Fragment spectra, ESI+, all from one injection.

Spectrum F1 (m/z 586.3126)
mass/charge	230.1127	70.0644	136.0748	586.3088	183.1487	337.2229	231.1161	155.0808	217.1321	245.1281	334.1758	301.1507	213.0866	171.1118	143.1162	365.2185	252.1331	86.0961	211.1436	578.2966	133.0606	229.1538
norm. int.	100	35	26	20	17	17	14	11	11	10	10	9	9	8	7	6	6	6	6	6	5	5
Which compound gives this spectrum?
Low-mass fragments fit 86.0961 C5H12N+, 70.0644 C4H8N+. Observed at 6.1 min.

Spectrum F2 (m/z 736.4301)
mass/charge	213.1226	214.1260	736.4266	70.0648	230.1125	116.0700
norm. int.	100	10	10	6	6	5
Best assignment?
Tentative composition C39H58N7O7+. Another ion of the same compound would help confirm this. Observed at 6.1 min.
Peaks:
  736.4266: C39H58N7O7+ (precursor)
  213.1226: C10H17N2O3+
  116.0700: C5H10NO2+
  70.0648: C4H8N+

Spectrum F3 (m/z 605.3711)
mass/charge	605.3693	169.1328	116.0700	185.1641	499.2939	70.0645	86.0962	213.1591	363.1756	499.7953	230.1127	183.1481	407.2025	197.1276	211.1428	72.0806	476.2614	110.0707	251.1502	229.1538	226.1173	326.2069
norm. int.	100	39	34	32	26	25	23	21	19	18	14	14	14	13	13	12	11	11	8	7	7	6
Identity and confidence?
Low-mass fragments fit 116.0700 C5H10NO2+, 86.0962 C5H12N+, 72.0806 C4H10N+, 70.0645 C4H8N+. Observed at 6.2 min.

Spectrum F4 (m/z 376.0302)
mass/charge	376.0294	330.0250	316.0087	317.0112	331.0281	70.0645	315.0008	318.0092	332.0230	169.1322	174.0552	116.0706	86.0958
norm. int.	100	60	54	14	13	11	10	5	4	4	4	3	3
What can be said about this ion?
Neutral losses: CH2O2 to 330.0250, C2H4O2 to 316.0087. Low-mass fragments fit 116.0706 C5H10NO2+, 70.0645 C4H8N+. Observed at 6.1 min.

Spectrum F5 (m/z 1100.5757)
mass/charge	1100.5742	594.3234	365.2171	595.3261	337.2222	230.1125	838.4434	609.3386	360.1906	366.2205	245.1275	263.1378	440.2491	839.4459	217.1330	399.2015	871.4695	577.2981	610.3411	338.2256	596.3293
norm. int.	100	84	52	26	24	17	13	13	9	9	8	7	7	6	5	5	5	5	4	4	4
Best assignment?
Composition C55H78N11O13+; not identified further. Class: Carboxylic acids and derivatives. Observed at 6.2 min.
Peaks:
  1100.5742: C55H78N11O13+ (precursor)
  263.1378: C14H19N2O3+
  245.1275: C14H17N2O2+
  217.1330: C13H17N2O+

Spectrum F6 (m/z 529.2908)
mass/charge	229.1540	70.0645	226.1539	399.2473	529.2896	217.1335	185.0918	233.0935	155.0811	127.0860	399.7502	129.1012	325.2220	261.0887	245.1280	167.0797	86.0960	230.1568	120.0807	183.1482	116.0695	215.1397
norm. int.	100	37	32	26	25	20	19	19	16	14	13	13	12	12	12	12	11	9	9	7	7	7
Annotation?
Low-mass fragments fit 120.0807 C8H10N+, 116.0695 C5H10NO2+, 86.0960 C5H12N+, 70.0645 C4H8N+. Observed at 6.2 min.

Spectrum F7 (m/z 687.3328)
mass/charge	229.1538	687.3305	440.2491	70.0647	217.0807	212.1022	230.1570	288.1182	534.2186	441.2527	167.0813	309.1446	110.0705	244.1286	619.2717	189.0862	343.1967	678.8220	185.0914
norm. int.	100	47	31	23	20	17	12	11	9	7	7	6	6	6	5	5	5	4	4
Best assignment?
Low-mass fragments fit 70.0647 C4H8N+. Observed at 6.2 min.

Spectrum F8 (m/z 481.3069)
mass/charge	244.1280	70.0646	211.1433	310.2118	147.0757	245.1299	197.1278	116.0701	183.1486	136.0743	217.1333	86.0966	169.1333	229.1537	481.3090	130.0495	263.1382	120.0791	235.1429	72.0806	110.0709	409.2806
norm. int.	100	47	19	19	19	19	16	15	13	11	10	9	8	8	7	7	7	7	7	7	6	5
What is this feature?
Candidate ion formulas, none certain: C26H45N2O4S+ (score 0.25, explains 100%). Low-mass fragments fit 169.1333 C9H17N2O+, 130.0495 C5H8NO3+, 116.0701 C5H10NO2+, 86.0966 C5H12N+, 72.0806 C4H10N+, 70.0646 C4H8N+. Observed at 6.2 min.

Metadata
Source: Burkholderia
Mass spectrometer: impact
Run details: time: 24 h; extract: solid-phase extraction; strain: Burkholderia cenocepacia C5424; medium: LB
Data set: Burkholderia trimethoprim LB
